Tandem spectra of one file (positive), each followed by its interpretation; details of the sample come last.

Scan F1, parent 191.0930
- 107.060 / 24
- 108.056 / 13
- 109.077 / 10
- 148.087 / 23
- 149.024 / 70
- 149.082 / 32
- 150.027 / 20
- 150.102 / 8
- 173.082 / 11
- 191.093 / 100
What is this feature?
C9H11N4O+; most likely C9H10N4O as [M+H]+. No structure assigned. It comes off at 544 s.
Candidates for C9H10N4O [M+H]+, with the chance of each: N-(2-amino-3H-benzimidazol-5-yl)acetamide, CC(=O)Nc1ccc2nc(N)[nH]c2c1 10%; not listed 90%
Annotated peaks: 107.060 = C6H7N2+; 108.056 = C5H6N3+; 109.077 = C6H9N2+; 148.087 = C8H10N3+; 149.082 = C7H9N4+; 173.082 = C9H9N4+; 191.093 = precursor

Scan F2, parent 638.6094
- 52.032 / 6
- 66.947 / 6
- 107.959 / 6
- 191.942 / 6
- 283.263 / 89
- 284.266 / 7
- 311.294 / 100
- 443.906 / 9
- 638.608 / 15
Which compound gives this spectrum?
Tentative composition C40H80NO4+. It comes off at 544 s.
Annotated peaks: 283.263 = C18H35O2+; 311.294 = C20H39O2+; 638.608 = precursor

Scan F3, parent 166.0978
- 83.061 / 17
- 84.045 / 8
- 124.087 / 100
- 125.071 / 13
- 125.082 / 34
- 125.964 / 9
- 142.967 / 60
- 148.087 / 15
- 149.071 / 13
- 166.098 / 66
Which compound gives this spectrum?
C8H12N3O+; most likely C8H11N3O as [M+H]+. No structure assigned. It comes off at 547 s.
Annotated peaks: 83.061 = C4H7N2+; 84.045 = C4H6NO+; 124.087 = C6H10N3+; 125.071 = C6H9N2O+; 148.087 = C8H10N3+; 149.071 = C8H9N2O+; 166.098 = precursor

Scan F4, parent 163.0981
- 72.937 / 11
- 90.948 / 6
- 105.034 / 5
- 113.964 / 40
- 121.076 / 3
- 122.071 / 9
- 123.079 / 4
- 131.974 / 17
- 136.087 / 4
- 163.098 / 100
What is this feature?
Tentative composition C8H11N4+. It comes off at 547 s.

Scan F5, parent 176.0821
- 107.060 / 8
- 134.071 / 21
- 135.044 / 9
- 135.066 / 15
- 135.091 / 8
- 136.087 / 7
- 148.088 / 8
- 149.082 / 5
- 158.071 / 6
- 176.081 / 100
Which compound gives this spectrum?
C9H10N3O+; most likely C9H9N3O as [M+H]+. No structure assigned. It comes off at 544 s.
Annotated peaks: 107.060 = C6H7N2+; 134.071 = C7H8N3+; 148.088 = C8H10N3+; 158.071 = C9H8N3+; 176.081 = precursor

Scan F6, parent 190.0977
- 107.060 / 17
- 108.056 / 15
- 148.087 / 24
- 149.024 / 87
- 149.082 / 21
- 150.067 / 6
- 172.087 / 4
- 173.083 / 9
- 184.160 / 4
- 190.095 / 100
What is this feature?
Losses from the precursor: C2H2O to 148.087. It comes off at 546 s.

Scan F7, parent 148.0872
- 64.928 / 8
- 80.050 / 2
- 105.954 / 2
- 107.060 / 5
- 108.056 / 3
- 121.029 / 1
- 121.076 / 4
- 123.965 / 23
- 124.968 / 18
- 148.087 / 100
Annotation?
C8H10N3+; most likely C8H9N3 as [M+H]+. No structure assigned. It comes off at 546 s.

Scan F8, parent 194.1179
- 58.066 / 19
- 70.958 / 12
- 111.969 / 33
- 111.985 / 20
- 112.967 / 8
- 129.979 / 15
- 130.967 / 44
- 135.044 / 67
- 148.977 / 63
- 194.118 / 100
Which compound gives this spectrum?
C11H16NO2+; most likely C11H16NO2 as [M]+. No structure assigned. Much of the strong signal is not assigned to this ion. It comes off at 549 s.

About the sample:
Mass spectrometer: Q Exactive
Material: Sigma chemical standard mixture
Method: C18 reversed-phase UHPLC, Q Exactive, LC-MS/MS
Run type: standard
Dataset: ONR - Primary - Standards
Accession: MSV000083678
